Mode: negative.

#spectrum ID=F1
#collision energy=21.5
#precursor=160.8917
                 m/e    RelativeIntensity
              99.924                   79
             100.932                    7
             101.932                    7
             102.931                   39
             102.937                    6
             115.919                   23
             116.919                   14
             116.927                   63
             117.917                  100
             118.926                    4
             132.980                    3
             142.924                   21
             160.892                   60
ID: Likely inorganic or metal-containing ion. The spectrum may be mixed. tR 4.5 min.

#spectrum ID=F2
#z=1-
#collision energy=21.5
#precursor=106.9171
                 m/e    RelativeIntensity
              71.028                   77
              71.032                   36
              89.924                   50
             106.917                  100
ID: Likely inorganic or metal-containing ion. A better scan would help confirm this. tR 4.5 min.

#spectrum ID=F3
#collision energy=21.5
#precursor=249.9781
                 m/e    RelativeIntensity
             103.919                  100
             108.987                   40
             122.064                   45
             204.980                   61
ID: Likely inorganic or metal-containing ion. The spectrum may be mixed. tR 4.5 min.

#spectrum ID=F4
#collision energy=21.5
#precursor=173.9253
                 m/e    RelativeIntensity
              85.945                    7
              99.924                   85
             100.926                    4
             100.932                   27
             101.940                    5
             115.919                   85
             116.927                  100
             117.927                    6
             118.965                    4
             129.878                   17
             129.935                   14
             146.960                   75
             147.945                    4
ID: Likely inorganic or metal-containing ion. tR 4.5 min.

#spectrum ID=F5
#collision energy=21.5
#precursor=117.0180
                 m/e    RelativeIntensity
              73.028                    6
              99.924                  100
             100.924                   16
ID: Likely inorganic or metal-containing ion. The spectrum may be mixed. tR 4.5 min.

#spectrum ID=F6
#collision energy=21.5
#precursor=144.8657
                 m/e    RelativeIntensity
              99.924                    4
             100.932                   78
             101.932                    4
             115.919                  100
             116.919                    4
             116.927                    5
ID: Likely inorganic or metal-containing ion. The spectrum may be mixed. tR 4.5 min.

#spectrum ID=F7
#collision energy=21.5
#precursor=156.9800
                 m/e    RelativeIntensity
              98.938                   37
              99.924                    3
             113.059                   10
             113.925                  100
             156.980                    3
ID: Likely inorganic or metal-containing ion. tR 4.4 min.

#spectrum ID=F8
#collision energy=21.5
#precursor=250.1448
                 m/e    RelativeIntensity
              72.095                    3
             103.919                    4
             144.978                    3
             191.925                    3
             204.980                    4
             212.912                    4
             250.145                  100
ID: Likely inorganic or metal-containing ion. A better scan would help confirm this. tR 4.5 min.

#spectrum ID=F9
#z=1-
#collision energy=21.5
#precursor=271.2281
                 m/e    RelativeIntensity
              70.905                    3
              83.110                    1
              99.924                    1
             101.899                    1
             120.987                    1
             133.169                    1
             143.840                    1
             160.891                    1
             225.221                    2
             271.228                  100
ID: Best ion formula, uncertain: C16H31O3-. tR 4.5 min.

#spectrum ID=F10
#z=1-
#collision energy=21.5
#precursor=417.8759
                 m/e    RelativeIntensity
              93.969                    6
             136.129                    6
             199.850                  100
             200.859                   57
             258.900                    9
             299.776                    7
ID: Likely inorganic or metal-containing ion. tR 4.4 min.

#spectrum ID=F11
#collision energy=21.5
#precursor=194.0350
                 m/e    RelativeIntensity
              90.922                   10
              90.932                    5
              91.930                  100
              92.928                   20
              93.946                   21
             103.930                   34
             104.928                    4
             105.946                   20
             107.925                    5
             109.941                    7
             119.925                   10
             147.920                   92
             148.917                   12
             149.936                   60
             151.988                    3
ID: Likely inorganic or metal-containing ion. The spectrum may be mixed. tR 4.4 min.

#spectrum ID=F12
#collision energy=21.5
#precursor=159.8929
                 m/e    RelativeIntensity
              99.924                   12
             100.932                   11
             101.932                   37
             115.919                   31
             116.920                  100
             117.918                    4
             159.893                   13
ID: Likely inorganic or metal-containing ion. The spectrum may be mixed. tR 4.5 min.

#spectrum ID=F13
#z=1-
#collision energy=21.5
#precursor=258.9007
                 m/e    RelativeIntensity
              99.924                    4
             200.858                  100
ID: Likely inorganic or metal-containing ion. A better scan would help confirm this. tR 4.4 min.

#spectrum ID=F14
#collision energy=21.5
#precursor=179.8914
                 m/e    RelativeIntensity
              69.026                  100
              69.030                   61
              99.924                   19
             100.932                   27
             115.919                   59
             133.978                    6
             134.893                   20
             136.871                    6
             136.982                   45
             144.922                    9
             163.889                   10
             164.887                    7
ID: Likely inorganic or metal-containing ion. tR 4.5 min.

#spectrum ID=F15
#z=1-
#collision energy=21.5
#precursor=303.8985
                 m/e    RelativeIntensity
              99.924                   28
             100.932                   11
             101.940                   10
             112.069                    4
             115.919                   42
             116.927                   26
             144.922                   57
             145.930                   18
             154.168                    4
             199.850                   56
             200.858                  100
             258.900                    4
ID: Likely inorganic or metal-containing ion. tR 4.5 min.

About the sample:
Organism: Solanum lycopersicum
Instrument: Thermo Q Exactive Plus Orbitrap
Treatment: control (no waterlogging)
Strain: Moneymaker
Material: roots
Extract: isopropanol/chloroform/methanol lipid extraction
Method: C30 reversed phase, negative mode
Sample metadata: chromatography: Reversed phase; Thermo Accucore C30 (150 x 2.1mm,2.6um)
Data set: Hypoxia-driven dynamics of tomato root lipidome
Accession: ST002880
